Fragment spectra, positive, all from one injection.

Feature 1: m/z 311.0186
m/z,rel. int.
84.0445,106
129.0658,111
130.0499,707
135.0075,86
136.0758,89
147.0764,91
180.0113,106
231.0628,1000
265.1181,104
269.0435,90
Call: Precursor loses SO3 to 231.0628. Fragments with one fitting formula: 130.0499 C5H8NO3+, 129.0658 C5H9N2O2+, 84.0445 C4H6NO+. Observed at 106 s.

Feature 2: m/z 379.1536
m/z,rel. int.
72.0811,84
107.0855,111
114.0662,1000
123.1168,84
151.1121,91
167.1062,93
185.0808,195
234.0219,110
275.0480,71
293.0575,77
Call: Fragments with one fitting formula: 151.1121 C10H15O+, 123.1168 C9H15+, 114.0662 C4H8N3O+, 107.0855 C8H11+, 72.0811 C4H10N+. Observed at 106 s.

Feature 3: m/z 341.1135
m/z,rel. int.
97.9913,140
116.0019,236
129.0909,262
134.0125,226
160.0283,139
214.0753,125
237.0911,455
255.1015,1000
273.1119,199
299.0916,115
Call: Reads as metal adduct ion. (p = 0.54). Observed at 106 s.

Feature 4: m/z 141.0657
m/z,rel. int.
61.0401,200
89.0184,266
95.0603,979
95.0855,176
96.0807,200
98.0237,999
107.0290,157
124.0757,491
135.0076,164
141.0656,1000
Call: Ion C6H9N2O2+, likely [M+H]+ of C6H8N2O2; structure open. (p = 0.89). Observed at 107 s.
Assigned peaks: m/z 95.0603 C5H7N2+ (loss of CH2O2); m/z 98.0237 C4H4NO2+ (loss of C2H5N); m/z 141.0656 C6H9N2O2+ precursor

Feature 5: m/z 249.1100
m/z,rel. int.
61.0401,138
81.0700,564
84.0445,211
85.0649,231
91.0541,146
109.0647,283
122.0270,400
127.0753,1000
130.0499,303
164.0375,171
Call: Fragments with one fitting formula: 130.0499 C5H8NO3+, 127.0753 C7H11O2+, 109.0647 C7H9O+, 91.0541 C7H7+, 85.0649 C5H9O+, 84.0445 C4H6NO+, 81.0700 C6H9+. Observed at 107 s.

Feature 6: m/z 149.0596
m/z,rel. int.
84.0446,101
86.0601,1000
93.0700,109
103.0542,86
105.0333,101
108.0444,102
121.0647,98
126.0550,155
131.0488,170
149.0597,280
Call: The ion is C9H9O2+. Possibly formed in the source. Observed at 108 s.

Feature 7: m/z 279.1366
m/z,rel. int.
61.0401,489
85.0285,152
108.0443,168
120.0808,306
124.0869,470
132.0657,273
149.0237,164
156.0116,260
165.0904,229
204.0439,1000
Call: Fragments with one fitting formula: 132.0657 C5H10NO3+, 124.0869 C6H10N3+, 120.0808 C8H10N+, 85.0285 C4H5O2+. Observed at 108 s.

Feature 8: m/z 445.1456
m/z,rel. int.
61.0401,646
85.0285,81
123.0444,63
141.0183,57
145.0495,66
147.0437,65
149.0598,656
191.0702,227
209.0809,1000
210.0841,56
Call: Fragments with one fitting formula: 145.0495 C6H9O4+, 141.0183 C6H5O4+, 123.0444 C7H7O2+, 85.0285 C4H5O2+. Candidate ion formulas, none certain: C18H25N2O11+ (96% of fragment height); C19H29N2O6S2+ (100% of fragment height). Observed at 108 s.

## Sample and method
Source: Homo sapiens
Acquired on: Q Exactive
Preparation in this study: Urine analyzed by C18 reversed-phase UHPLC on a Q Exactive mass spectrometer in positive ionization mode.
Method: C18 RP-UHPLC positive mode, Q Exactive
Clinical group: type 1 diabetes
Material: urine
Title: SEED Grants - - Urine
Accession: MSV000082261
